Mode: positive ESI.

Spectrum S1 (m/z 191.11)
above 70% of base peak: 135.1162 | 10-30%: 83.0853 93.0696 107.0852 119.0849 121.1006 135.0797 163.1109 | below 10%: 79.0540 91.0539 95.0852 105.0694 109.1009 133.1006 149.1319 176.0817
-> Fragments with one fitting formula: 83.0853 C6H11+. Eluted at 9.7 min.

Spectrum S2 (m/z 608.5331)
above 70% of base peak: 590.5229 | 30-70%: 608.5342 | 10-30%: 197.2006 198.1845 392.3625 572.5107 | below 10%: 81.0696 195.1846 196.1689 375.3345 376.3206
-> Fragments with one fitting formula: 81.0696 C6H9+. Eluted at 10.0 min.

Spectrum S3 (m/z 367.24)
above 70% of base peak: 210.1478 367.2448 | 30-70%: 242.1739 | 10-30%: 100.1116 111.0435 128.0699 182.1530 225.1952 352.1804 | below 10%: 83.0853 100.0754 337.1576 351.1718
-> Fragments with one fitting formula: 128.0699 C6H10NO2+, 111.0435 C6H7O2+, 100.1116 C6H14N+, 100.0754 C5H10NO+. Eluted at 9.9 min.

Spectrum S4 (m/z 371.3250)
above 70% of base peak: 268.2621 | 10-30%: 81.0697 121.1007 141.1271 311.1619 | below 10%: 95.0852 123.0799 279.2300 293.1516 339.1577 353.1723 353.2098
-> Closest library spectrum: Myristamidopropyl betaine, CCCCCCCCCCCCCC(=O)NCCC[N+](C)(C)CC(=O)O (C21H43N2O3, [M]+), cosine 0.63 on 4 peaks; too weak to name it. Fragments with one fitting formula: 141.1271 C9H17O+, 121.1007 C9H13+, 95.0852 C7H11+, 81.0697 C6H9+. Eluted at 9.6 min.

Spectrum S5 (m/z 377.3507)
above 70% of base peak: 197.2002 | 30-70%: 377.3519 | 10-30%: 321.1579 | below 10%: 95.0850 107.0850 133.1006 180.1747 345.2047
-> Fragments with one fitting formula: 133.1006 C10H13+, 107.0850 C8H11+. Eluted at 10.0 min.

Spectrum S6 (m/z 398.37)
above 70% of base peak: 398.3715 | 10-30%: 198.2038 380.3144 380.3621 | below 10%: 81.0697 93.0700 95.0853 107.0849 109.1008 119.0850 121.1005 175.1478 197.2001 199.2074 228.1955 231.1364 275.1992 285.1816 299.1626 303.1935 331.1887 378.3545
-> Fragments with one fitting formula: 121.1005 C9H13+, 119.0850 C9H11+, 109.1008 C8H13+, 107.0849 C8H11+, 95.0853 C7H11+, 93.0700 C7H9+, 81.0697 C6H9+. Eluted at 10.0 min.

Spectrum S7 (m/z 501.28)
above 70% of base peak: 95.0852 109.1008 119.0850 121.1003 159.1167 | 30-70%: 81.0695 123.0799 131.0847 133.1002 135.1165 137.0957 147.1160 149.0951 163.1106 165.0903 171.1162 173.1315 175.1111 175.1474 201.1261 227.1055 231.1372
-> Fragments with one fitting formula: 159.1167 C12H15+, 149.0951 C10H13O+, 147.1160 C11H15+, 121.1003 C9H13+, 119.0850 C9H11+, 109.1008 C8H13+, 95.0852 C7H11+, 81.0695 C6H9+. Eluted at 9.9 min.

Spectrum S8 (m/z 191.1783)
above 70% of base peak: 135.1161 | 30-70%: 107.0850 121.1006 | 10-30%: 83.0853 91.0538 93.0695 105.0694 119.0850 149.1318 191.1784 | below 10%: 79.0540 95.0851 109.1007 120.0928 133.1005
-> Fragments with one fitting formula: 135.1161 C10H15+, 121.1006 C9H13+, 119.0850 C9H11+, 107.0850 C8H11+, 105.0694 C8H9+, 93.0695 C7H9+, 91.0538 C7H7+, 83.0853 C6H11+. Eluted at 9.6 min.

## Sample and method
Source given for the study: environmental samples
MS platform: Q Exactive
Sample metadata: material: soil dissolved organic matter; setting: Amazon rain-forest soil; method: C18 reverse phase, positive mode, Q Exactive; extract: solid phase extraction (PPL), methanol
Dataset: Soil DOM
